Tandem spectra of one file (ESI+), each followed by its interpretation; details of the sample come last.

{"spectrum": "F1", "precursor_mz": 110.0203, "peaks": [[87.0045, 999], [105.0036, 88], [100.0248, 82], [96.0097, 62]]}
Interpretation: Probably not a sample metabolite as such: magnesium adduct ion, MgC2H4N3O+. It comes off at 2.0 min.

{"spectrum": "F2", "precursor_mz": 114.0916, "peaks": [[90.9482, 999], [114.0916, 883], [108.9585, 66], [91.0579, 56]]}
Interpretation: Tentative composition C6H12NO+. This scan alone may not settle the call. It comes off at 2.0 min.

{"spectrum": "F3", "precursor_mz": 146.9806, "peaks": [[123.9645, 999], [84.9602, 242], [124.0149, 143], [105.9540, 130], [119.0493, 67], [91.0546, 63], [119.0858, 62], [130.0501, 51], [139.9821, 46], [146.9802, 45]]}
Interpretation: Likely inorganic or metal-containing ion. It comes off at 2.0 min.

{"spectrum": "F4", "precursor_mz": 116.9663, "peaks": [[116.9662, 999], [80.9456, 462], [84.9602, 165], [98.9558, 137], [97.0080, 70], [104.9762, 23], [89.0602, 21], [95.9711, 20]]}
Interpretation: Likely inorganic or metal-containing ion. It comes off at 2.1 min.

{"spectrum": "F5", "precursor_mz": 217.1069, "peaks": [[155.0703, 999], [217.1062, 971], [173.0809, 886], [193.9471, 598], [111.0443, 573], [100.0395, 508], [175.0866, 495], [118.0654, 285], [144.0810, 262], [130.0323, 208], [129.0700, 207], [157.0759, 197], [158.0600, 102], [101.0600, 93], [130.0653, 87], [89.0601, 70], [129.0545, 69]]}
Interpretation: Tentative composition C10H17O5+. The call may need more than this one scan. It comes off at 2.1 min.

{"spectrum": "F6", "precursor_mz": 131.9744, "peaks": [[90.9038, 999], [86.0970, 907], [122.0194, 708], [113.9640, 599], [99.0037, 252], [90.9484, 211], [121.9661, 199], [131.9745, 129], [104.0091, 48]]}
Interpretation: Neutral losses: H2O to 113.9640. It comes off at 2.1 min.

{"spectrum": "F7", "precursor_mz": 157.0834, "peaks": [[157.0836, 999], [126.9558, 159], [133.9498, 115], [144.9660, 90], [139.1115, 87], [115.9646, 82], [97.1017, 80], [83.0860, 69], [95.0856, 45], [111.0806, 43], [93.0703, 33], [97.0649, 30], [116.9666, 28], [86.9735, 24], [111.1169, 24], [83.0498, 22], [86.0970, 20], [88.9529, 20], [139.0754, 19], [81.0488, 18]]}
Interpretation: Fragments with one fitting formula: 83.0498 C5H7O+. It comes off at 2.2 min.

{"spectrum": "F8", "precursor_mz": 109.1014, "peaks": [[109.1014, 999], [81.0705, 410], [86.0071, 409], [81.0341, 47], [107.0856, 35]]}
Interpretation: Neutral losses: C2H4 to 81.0705. Tentative composition C8H13+. It comes off at 2.2 min.

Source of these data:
Organism or sample type: Streptomyces albus
Acquired on: Q Exactive
Preparation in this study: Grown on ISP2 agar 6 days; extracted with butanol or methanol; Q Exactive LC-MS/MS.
Time: 6 days
Strain: J1074
Medium: ISP2 agar
Title: Streptomyces albus J1074
MassIVE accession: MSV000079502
